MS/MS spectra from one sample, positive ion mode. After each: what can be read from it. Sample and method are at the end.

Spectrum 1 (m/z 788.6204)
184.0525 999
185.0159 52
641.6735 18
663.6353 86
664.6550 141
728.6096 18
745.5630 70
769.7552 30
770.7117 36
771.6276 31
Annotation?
Tentatively the lipid PC 36:1 (C44H86NO8P, [M+H]+). This scan alone may not settle the call. (p = 0.51). RT = 22.6 min

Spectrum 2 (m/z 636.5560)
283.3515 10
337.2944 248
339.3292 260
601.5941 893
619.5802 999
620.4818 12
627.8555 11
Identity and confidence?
Reads as inorganic or metal-containing ion. (p = 0.80). RT = 22.6 min

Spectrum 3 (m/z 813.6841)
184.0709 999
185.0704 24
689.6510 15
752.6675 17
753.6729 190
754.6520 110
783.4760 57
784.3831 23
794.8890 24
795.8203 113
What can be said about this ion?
Best ion formula, uncertain: C47H94N2O6P+. Some main peaks are unassigned, so the spectrum may be mixed. RT = 22.7 min

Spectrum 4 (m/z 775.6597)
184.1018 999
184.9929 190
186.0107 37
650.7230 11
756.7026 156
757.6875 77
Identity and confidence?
Tentatively the lipid PE-Cer 42:1;O2 (C44H89N2O6P, [M+H]+). What was isolated is the M+2 isotope of that ion. (p = 0.61). RT = 22.7 min

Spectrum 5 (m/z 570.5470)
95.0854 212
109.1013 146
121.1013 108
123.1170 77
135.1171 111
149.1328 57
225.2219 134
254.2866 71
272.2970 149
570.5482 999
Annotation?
Best ion formula, uncertain: C35H72NO4+. This scan alone may not settle the call. (p = 0.77). RT = 22.7 min.
Assigned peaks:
570.5482 precursor
225.2219 C15H29O+
149.1328 C11H17+
135.1171 C10H15+
123.1170 C9H15+
121.1013 C9H13+
109.1013 C8H13+
95.0854 C7H11+

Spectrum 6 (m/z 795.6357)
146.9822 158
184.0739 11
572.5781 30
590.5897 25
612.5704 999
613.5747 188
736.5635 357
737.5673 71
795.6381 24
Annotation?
Ion C44H89N2NaO6P+, likely [M+Na]+ of C44H89N2O6P; structure open. Likely class: Sphingolipids. (p = 0.78). RT = 22.7 min.
Assigned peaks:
795.6381 precursor
736.5635 C41H80NNaO6P+ loss of C3H9N
146.9822 C2H5NaO4P+

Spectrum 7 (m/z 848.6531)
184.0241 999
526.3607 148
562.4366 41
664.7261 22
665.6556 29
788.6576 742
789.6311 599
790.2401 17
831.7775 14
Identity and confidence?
Best ion formula, uncertain: C50H91NO7P+. This scan alone may not settle the call. RT = 22.7 min

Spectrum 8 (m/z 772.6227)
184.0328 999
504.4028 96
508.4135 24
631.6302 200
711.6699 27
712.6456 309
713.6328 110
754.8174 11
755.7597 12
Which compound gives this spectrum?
Best ion formula, uncertain: C44H87NO7P+. This scan alone may not settle the call. RT = 22.7 min

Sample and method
Sample origin: Homo sapiens
Acquired on: LTQ Velos ETD
Sample metadata: clinical group: reference population, no known metabolic disease; method: LC-MS/MS lipidomics positive mode; material: blood plasma
Dataset: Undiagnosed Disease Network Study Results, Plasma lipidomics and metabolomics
